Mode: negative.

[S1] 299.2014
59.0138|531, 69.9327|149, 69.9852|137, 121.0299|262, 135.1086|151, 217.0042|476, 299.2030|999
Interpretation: Tentative composition C20H27O2-. This scan alone may not settle the call. The spectrum may be mixed. RT 22.6 min. CE 30.

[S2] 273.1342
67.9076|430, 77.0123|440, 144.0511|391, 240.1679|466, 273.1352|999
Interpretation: Tentative composition C13H21O6-. This scan alone may not settle the call. Much of the strong signal is not assigned to this ion. RT 22.6 min. CE 30.

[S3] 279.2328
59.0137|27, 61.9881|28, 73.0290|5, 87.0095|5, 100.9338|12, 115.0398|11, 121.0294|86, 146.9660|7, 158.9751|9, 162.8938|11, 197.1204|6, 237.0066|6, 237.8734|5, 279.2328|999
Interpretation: The ion is C18H31O2-. RT 22.5 min. CE 30.

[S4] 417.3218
56.8563|75, 59.0138|999 "C2H3O2-", 59.7114|78, 93.2189|100, 123.8288|92, 229.1157|78
Interpretation: The ion is C23H45O6-. RT 22.6 min. CE 30.

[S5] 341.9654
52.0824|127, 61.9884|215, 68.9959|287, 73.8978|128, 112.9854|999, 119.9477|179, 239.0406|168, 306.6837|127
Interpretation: Reads as inorganic or metal-containing ion. This scan alone may not settle the call. RT 22.5 min. CE 30.

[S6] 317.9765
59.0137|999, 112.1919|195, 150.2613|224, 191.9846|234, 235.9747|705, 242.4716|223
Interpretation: Reads as salt cluster ion (C6H11NO8PNaK-). This scan alone may not settle the call. RT 22.6 min. CE 30.

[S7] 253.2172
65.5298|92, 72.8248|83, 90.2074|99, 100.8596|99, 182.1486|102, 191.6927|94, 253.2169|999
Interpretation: Tentative composition C16H29O2-. This scan alone may not settle the call. RT 22.5 min. CE 30.

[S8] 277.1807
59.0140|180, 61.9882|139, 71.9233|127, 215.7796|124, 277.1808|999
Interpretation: The ion is C17H25O3-. RT 22.6 min. CE 30.

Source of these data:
Sample origin: Caenorhabditis elegans
Acquired on: Thermo Orbitrap ID-X Tribrid
Preparation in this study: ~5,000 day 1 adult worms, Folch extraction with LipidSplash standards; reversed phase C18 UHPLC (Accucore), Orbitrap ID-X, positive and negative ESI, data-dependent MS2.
Material: whole worms (day 1 adults)
Method: negative mode lipidomics, C18
Medium: NGM plates with OP50, 51 mM NaCl
Time: day 1 adult
Genotype: osm-8(dr170) mutant
Project: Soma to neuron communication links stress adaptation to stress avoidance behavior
